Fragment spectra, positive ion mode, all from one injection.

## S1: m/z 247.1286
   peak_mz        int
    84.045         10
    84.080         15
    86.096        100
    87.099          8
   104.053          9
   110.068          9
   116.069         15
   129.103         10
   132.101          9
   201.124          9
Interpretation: C10H19N2O5+; most likely C10H18N2O5 as [M+H]+. No structure assigned. Likely class: Carboxylic acids and derivatives. (p = 0.79). tR 1.6 min.
Peak formulas, by exact mass: 201.124 C9H17N2O3+ (loss of CH2O2) | 129.103 C6H13N2O+ | 86.096 C5H12N+ | 84.080 C5H10N+ | 84.045 C4H6NO+

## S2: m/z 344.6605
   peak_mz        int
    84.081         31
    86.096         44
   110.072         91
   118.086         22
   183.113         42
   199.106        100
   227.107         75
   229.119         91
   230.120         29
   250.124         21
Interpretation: Fragments with one fitting formula: 118.086 C5H12NO2+, 86.096 C5H12N+, 84.081 C5H10N+. Often a marker: 86.096 (leucine or isoleucine immonium), 84.081 (lysine or pipecolate immonium); isomers are possible. tR 1.7 min.

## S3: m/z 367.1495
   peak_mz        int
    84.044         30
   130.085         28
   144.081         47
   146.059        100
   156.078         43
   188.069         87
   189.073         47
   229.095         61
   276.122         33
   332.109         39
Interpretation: C17H23N2O7+; most likely C17H22N2O7 as [M+H]+. No structure assigned. (p = 0.81). tR 1.8 min.
Peak formulas, by exact mass: 276.122 C15H18NO4+ (loss of C2H5NO3) | 229.095 C10H15NO5+• | 146.059 C9H8NO+ | 144.081 C10H10N+ | 84.044 C4H6NO+
Structure candidates for C17H22N2O7 [M+H]+, most likely first: 0.38 1-beta-D-Glucopyranosyl-L-tryptophan, NC(Cc1cn(C2OC(CO)C(O)C(O)C2O)c2ccccc12)C(=O)O | 0.05 O=C(O)C(Cc1c[nH]c2ccccc12)NCC(=O)C(O)C(O)C(O)CO | 0.04 N-(1-Deoxy-1-fructosyl)tryptophan, O=C(O)C(Cc1c[nH]c2ccccc12)NCC1(O)OC(CO)C(O)C1O | 0.53 other

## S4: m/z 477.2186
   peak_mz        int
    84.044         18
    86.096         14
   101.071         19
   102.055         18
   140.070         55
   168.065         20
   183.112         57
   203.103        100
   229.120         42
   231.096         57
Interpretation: Probably not a sample metabolite as such: magnesium adduct ion, MgC15H39N3O10S+. (p = 0.54). tR 1.5 min.

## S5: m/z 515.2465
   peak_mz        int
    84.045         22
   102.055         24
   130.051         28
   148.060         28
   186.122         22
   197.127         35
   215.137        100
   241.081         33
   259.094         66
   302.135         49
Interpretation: Best ion formula, uncertain: C21H35N6O9+. (p = 0.53). tR 1.8 min.
Peak formulas, by exact mass: 302.135 C12H20N3O6+ | 241.081 C10H13N2O5+ | 197.127 C8H15N5O+• | 148.060 C5H10NO4+ | 102.055 C4H8NO2+ | 84.045 C4H6NO+

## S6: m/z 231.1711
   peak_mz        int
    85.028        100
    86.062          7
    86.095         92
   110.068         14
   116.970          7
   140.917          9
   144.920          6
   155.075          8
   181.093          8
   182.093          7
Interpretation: The ion is C11H23N2O3+. This scan alone may not settle the call. tR 1.5 min.

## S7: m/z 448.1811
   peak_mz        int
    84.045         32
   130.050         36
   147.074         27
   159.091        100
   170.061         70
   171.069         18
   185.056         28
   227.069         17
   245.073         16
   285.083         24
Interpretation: Best ion formula, uncertain: C20H26N5O7+. This scan alone may not settle the call. (p = 0.73). tR 1.9 min.
Peak formulas, by exact mass: 285.083 C10H13N4O6+ | 227.069 C14H11O3+ | 185.056 C7H9N2O4+ | 170.061 C11H8NO+ | 159.091 C10H11N2+ | 130.050 C5H8NO3+ | 84.045 C4H6NO+
Structure candidates for C20H25N5O7 [M+H]+, most likely first: 0.14 NC(=O)CCC(NC(=O)C(CC(=O)O)NC(=O)C(N)Cc1c[nH]c2ccccc12)C(=O)O | 0.07 NC(=O)CC(NC(=O)C(CCC(=O)O)NC(=O)C(N)Cc1c[nH]c2ccccc12)C(=O)O | 0.03 NC(=O)CC(NC(=O)C(Cc1c[nH]c2ccccc12)NC(=O)C(N)CCC(=O)O)C(=O)O | 0.76 other

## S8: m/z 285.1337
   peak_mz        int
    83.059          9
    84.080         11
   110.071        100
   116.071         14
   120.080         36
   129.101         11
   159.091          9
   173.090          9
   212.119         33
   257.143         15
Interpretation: [M+H]+ of C15H16N4O2; a weak lead is CYCLO(-HIS-PHE), O=C1NC(Cc2cnc[nH]2)C(=O)NC1Cc1ccccc1 or something close to it. (p = 0.58). tR 1.9 min.
Peak formulas, by exact mass: 212.119 C13H14N3+ (loss of C2H3NO2) | 159.091 C10H11N2+ | 116.071 C5H10NO2+ | 110.071 C5H8N3+ | 84.080 C5H10N+ | 83.059 C4H7N2+
Structure candidates for C15H16N4O2 [M+H]+, most likely first: 0.58 CYCLO(-HIS-PHE), O=C1NC(Cc2cnc[nH]2)C(=O)NC1Cc1ccccc1 | 0.42 other

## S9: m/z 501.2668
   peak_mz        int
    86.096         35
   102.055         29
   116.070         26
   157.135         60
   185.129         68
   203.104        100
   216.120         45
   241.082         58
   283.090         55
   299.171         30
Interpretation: Best ion formula, uncertain: C21H37N6O8+. (p = 0.53). tR 1.5 min.
Peak formulas, by exact mass: 283.090 C7H15N4O8+ | 185.129 C9H17N2O2+ | 116.070 C5H10NO2+ | 102.055 C4H8NO2+ | 86.096 C5H12N+
Structure candidates for C21H36N6O8 [M+H]+, most likely first: 0.14 CC(C)CC(NC(=O)C(C)N)C(=O)NC(CC(N)=O)C(=O)NC(CO)C(=O)N1CCCC1C(=O)O | 0.04 CCC(C)C(N)C(=O)NC(C)C(=O)NCC(=O)NCC(=O)N1CCCC1C(=O)NC(CO)C(=O)O | 0.03 CCC(C)C(NC(=O)C1CCCN1C(=O)CNC(=O)C(C)N)C(=O)NCC(=O)NC(CO)C(=O)O | 0.79 other

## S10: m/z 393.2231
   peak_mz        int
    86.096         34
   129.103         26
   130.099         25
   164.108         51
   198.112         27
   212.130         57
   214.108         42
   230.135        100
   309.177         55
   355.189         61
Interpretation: Best ion formula, uncertain: C17H33N2O8+. This scan alone may not settle the call. (p = 0.74). tR 1.8 min.
Peak formulas, by exact mass: 214.108 C10H16NO4+ | 212.130 C14H16N2+• | 198.112 C10H16NO3+ | 164.108 C10H14NO+ | 129.103 C6H13N2O+ | 86.096 C5H12N+

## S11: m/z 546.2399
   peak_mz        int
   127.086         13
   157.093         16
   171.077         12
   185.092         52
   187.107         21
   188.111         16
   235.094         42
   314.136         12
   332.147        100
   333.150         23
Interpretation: Best ion formula, uncertain: C22H36N5O11+. This scan alone may not settle the call. (p = 0.78). tR 1.7 min.
Peak formulas, by exact mass: 235.094 C11H13N3O3+• | 185.092 C8H13N2O3+ | 171.077 C7H11N2O3+ | 127.086 C6H11N2O+

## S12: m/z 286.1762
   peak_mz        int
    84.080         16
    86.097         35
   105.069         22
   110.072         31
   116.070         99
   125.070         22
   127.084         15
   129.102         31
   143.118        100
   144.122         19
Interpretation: C13H24N3O4+; most likely C13H23N3O4 as [M+H]+. No structure assigned. (p = 0.81). tR 1.5 min.
Peak formulas, by exact mass: 143.118 C7H15N2O+ | 129.102 C6H13N2O+ | 116.070 C5H10NO2+ | 110.072 C5H8N3+ | 105.069 C8H9+ | 86.097 C5H12N+ | 84.080 C5H10N+
Structure candidates for C13H23N3O4 [M+H]+, most likely first: 0.14 CC(C)CC(N)C(=O)NCC(=O)N1CCCC1C(=O)O | 0.14 Gly-Leu-Pro, CC(C)CC(NC(=O)CN)C(=O)N1CCCC1C(=O)O | 0.10 Ile-Gly-Pro, CCC(C)C(N)C(=O)NCC(=O)N1CCCC1C(=O)O | 0.10 Gly-Ile-Pro, CCC(C)C(NC(=O)CN)C(=O)N1CCCC1C(=O)O | 0.05 Ala-Val-Pro, CC(N)C(=O)NC(C(=O)N1CCCC1C(=O)O)C(C)C | 0.47 other

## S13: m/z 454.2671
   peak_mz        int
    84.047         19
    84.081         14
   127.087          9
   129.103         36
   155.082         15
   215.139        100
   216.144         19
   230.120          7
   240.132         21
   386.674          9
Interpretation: C21H36N5O6+; most likely C21H35N5O6 as [M+H]+. No structure assigned. This scan alone may not settle the call. (p = 0.89). tR 1.9 min.
Peak formulas, by exact mass: 215.139 C10H19N2O3+ | 155.082 C7H11N2O2+ | 129.103 C6H13N2O+ | 127.087 C6H11N2O+ | 84.081 C5H10N+
Structure candidates for C21H35N5O6 [M+H]+, most likely first: 0.18 CC(C)C(NC(=O)C1CCCN1C(=O)C(CCCCN)NC(=O)C1CCC(=O)N1)C(=O)O (in silico) | 0.82 other

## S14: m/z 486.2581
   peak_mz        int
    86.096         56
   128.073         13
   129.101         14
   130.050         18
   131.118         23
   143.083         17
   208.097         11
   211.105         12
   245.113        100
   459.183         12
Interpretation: Best ion formula, uncertain: C21H36N5O8+. This scan alone may not settle the call. (p = 0.73). tR 1.7 min.
Peak formulas, by exact mass: 245.113 C10H17N2O5+ | 208.097 C11H14NO3+ | 131.118 C6H15N2O+ | 130.050 C5H8NO3+ | 86.096 C5H12N+

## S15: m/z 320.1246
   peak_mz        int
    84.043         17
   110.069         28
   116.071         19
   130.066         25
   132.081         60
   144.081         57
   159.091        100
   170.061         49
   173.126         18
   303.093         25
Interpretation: C15H18N3O5+; most likely C15H17N3O5 as [M+H]+. No structure assigned. Likely class: Carboxylic acids and derivatives. This scan alone may not settle the call. (p = 0.86). tR 1.7 min.
Peak formulas, by exact mass: 170.061 C11H8NO+ | 159.091 C10H11N2+ | 144.081 C10H10N+ | 132.081 C9H10N+ | 130.066 C9H8N+ | 116.071 C5H10NO2+
Structure candidates for C15H17N3O5 [M+H]+, most likely first: 0.35 Tryptophyl-Aspartate, NC(Cc1c[nH]c2ccccc12)C(=O)NC(CC(=O)O)C(=O)O | 0.03 aspartyltryptophan, NC(CC(=O)O)C(=O)NC(Cc1c[nH]c2ccccc12)C(=O)O | 0.62 other

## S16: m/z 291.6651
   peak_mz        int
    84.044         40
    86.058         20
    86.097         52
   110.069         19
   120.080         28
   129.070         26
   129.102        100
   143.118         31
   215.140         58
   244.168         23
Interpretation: Fragments with one fitting formula: 86.097 C5H12N+, 84.044 C4H6NO+. Often a marker: 86.097 (leucine or isoleucine immonium), 84.044 (glutamate or glutamine fragment); isomers are possible. tR 1.9 min.

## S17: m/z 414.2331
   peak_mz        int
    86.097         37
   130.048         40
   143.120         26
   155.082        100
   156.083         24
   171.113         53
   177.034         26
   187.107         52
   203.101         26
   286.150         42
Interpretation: Best ion formula, uncertain: C18H32N5O6+. This scan alone may not settle the call. (p = 0.78). tR 1.8 min.
Peak formulas, by exact mass: 286.150 C11H20N5O4+ | 187.107 C8H15N2O3+ | 171.113 C8H15N2O2+ | 155.082 C7H11N2O2+ | 86.097 C5H12N+
Structure candidates for C18H31N5O6 [M+H]+, most likely first: 0.15 CC(C)CC(NC(=O)CNC(=O)C1CCCN1)C(=O)NC(CCC(N)=O)C(=O)O | 0.85 other

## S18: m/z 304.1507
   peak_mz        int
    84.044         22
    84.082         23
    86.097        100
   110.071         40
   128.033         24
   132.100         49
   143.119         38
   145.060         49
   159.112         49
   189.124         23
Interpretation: Best ion formula, uncertain: C12H22N3O6+. tR 1.8 min.

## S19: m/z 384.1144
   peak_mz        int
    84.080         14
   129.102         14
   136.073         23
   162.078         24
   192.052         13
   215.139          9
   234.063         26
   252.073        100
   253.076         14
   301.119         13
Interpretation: Likely S-N6-succinyladenosine, O=C(O)CC(Nc1ncnc2c1ncn2C1OC(CO)C(O)C1O)C(=O)O (C14H17N5O8, [M+H]+). (p = 0.78). tR 1.8 min.
Peak formulas, by exact mass: 252.073 C9H10N5O4+ from *n1cnc2c(NC(CC(=O)O)C(=O)O)ncnc21 | 234.063 C9H8N5O3+ | 192.052 C7H6N5O2+ | 162.078 C7H8N5+ | 129.102 C6H13N2O+ | 84.080 C5H10N+
Structure candidates for C14H17N5O8 [M+H]+, most likely first: 0.78 S-N6-succinyladenosine, O=C(O)CC(Nc1ncnc2c1ncn2C1OC(CO)C(O)C1O)C(=O)O | 0.22 other

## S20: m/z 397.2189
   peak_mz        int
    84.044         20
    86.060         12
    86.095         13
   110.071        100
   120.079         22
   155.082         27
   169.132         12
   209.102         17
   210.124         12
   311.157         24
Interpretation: Best ion formula, uncertain: C17H29N6O5+. This scan alone may not settle the call. (p = 0.74). tR 1.6 min.
Peak formulas, by exact mass: 311.157 C13H21N5O4+• | 210.124 C10H16N3O2+ | 209.102 C9H13N4O2+ | 155.082 C7H11N2O2+ | 110.071 C5H8N3+ | 86.060 C4H8NO+ | 84.044 C4H6NO+

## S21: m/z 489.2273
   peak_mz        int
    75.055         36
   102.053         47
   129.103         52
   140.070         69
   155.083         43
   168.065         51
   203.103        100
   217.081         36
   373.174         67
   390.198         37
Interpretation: Fragments with one fitting formula: 75.055 C2H7N2O+. tR 1.9 min.

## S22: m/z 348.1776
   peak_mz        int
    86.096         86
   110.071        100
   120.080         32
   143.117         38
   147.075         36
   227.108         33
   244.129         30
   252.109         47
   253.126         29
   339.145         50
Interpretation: Best ion formula, uncertain: C14H26N3O7+. This scan alone may not settle the call. (p = 0.69). tR 1.7 min.
Peak formulas, by exact mass: 252.109 C12H16N2O4+• | 244.129 C10H18N3O4+ | 120.080 C8H10N+ | 110.071 C5H8N3+ | 86.096 C5H12N+

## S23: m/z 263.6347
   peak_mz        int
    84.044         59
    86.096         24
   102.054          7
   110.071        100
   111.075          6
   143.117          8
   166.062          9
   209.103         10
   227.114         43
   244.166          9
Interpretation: Unassigned. tR 1.5 min.

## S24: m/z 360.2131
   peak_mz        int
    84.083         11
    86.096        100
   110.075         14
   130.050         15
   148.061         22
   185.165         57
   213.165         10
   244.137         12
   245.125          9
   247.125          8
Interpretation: [M+H]+ of C16H29N3O6; a weak lead is Leu-Val-Glu, CC(C)CC(N)C(=O)NC(C(=O)NC(CCC(=O)O)C(=O)O)C(C)C or something close to it. (p = 0.52). tR 1.6 min.
Peak formulas, by exact mass: 185.165 C10H21N2O+ | 148.061 C5H10NO4+ | 130.050 C5H8NO3+ | 86.096 C5H12N+
Structure candidates for C16H29N3O6 [M+H]+, most likely first: 0.28 Leu-Val-Glu, CC(C)CC(N)C(=O)NC(C(=O)NC(CCC(=O)O)C(=O)O)C(C)C | 0.13 Ile-Val-Glu, CCC(C)C(N)C(=O)NC(C(=O)NC(CCC(=O)O)C(=O)O)C(C)C | 0.59 other

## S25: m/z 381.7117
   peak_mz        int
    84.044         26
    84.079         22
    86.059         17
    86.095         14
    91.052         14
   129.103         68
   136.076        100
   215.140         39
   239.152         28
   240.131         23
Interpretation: Fragments with one fitting formula: 136.076 C8H10NO+, 129.103 C6H13N2O+, 84.044 C4H6NO+. Often a marker: 136.076 (tyrosine immonium), 84.044 (glutamate or glutamine fragment); isomers are possible. tR 1.6 min.

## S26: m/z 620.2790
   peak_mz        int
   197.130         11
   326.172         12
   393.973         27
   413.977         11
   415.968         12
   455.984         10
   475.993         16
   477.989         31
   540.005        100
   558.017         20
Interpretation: The ion is C25H42N5O13+. This scan alone may not settle the call. Some main peaks are unassigned, so the spectrum may be mixed. tR 1.6 min.

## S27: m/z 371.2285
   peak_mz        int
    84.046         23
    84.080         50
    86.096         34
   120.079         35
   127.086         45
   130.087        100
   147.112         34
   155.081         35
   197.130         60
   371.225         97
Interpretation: Fragments with one fitting formula: 147.112 C6H15N2O2+, 130.087 C6H12NO2+, 86.096 C5H12N+, 84.080 C5H10N+. Often a marker: 86.096 (leucine or isoleucine immonium), 84.080 (lysine or pipecolate immonium); isomers are possible. tR 1.6 min.

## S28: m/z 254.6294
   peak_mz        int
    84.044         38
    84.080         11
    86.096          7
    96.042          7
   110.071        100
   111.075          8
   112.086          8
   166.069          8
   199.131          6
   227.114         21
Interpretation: Unknown. tR 1.6 min.

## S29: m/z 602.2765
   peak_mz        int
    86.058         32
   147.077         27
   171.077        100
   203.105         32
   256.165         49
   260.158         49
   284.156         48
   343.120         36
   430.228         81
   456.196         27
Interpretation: C24H40N7O11+; most likely C24H39N7O11 as [M+H]+. No structure assigned. Likely class: Carboxylic acids and derivatives. This scan alone may not settle the call. (p = 0.89). tR 1.6 min.
Peak formulas, by exact mass: 343.120 C8H19N6O9+ | 284.156 C8H22N5O6+ | 256.165 C12H22N3O3+ | 203.105 C9H11N6+ | 171.077 C7H11N2O3+ | 147.077 C5H11N2O3+

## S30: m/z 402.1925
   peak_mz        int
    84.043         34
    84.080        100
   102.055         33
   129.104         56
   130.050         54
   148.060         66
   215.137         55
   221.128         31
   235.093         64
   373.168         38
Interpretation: Fragments with one fitting formula: 130.050 C5H8NO3+, 102.055 C4H8NO2+, 84.080 C5H10N+. Often a marker: 84.080 (lysine or pipecolate immonium); isomers are possible. tR 1.7 min.

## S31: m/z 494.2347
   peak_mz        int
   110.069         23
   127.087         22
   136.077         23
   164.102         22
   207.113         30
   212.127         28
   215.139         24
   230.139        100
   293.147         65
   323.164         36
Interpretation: C20H36N3O11+; most likely C20H35N3O11 as [M+H]+. No structure assigned. This scan alone may not settle the call. (p = 0.71). tR 1.6 min.
Peak formulas, by exact mass: 230.139 C11H20NO4+ | 215.139 C10H19N2O3+ | 207.113 C11H15N2O2+ | 127.087 C6H11N2O+

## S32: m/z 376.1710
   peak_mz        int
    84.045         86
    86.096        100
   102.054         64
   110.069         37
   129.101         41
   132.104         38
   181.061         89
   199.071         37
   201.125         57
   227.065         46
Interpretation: Best ion formula, uncertain: C15H26N3O8+. This scan alone may not settle the call. (p = 0.89). tR 1.9 min.
Peak formulas, by exact mass: 227.065 C9H11N2O5+ | 201.125 C12H15N3+• | 199.071 C8H11N2O4+ | 181.061 C8H9N2O3+ | 102.054 C4H8NO2+ | 86.096 C5H12N+ | 84.045 C4H6NO+
Structure candidates for C15H25N3O8 [M+H]+, most likely first: 0.16 Glu-Asp-Leu, CC(C)CC(NC(=O)C(CC(=O)O)NC(=O)C(N)CCC(=O)O)C(=O)O | 0.09 Glu-Asp-Ile, CCC(C)C(NC(=O)C(CC(=O)O)NC(=O)C(N)CCC(=O)O)C(=O)O | 0.07 Asp-Glu-Ile, CCC(C)C(NC(=O)C(CCC(=O)O)NC(=O)C(N)CC(=O)O)C(=O)O | 0.06 Asp-Glu-Leu, CC(C)CC(NC(=O)C(CCC(=O)O)NC(=O)C(N)CC(=O)O)C(=O)O | 0.04 Asp-Ile-Glu, CCC(C)C(NC(=O)C(N)CC(=O)O)C(=O)NC(CCC(=O)O)C(=O)O | 0.58 other

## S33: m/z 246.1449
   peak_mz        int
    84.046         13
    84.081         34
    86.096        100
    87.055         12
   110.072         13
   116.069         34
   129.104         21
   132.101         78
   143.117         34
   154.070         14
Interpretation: C10H20N3O4+; most likely C10H19N3O4 as [M+H]+. No structure assigned. (p = 0.84). tR 1.5 min.
Peak formulas, by exact mass: 132.101 C6H14NO2+ | 87.055 C3H7N2O+ | 86.096 C5H12N+ | 84.081 C5H10N+
Structure candidates for C10H19N3O4 [M+H]+, most likely first: 0.35 Gly-Gly-Ile, CCC(C)C(NC(=O)CNC(=O)CN)C(=O)O | 0.09 Gly-Gly-Leu, CC(C)CC(NC(=O)CNC(=O)CN)C(=O)O | 0.56 other

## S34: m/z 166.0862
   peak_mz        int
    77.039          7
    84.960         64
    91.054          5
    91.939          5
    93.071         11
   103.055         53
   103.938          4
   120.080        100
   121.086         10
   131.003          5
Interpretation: Likely Phenylalanine, NC(Cc1ccccc1)C(=O)O (C9H11NO2, [M+H]+). (p = 0.87). tR 1.8 min.
Peak formulas, by exact mass: 120.080 C8H10N+ phenylalanine immonium | 103.055 C8H7+ (loss of CH5NO2) | 93.071 C7H9+ from *Cc1ccccc1 | 91.054 C7H7+ benzyl/tropylium | 77.039 C6H5+ phenyl
Structure candidates for C9H11NO2 [M+H]+, most likely first: 0.87 Phenylalanine, NC(Cc1ccccc1)C(=O)O | 0.13 other

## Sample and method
Sample origin: Peptoniphilus lacrimalis
Acquired on: maXis
Preparation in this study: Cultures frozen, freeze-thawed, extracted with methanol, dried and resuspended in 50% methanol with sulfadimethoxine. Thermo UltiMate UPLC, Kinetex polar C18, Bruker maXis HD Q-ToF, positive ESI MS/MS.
Material: bacterial culture
Medium: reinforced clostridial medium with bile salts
Extract: methanol
Time: 72 h anaerobic incubation
Strain: Peptoniphilus lacrimalis DNF00528
Method: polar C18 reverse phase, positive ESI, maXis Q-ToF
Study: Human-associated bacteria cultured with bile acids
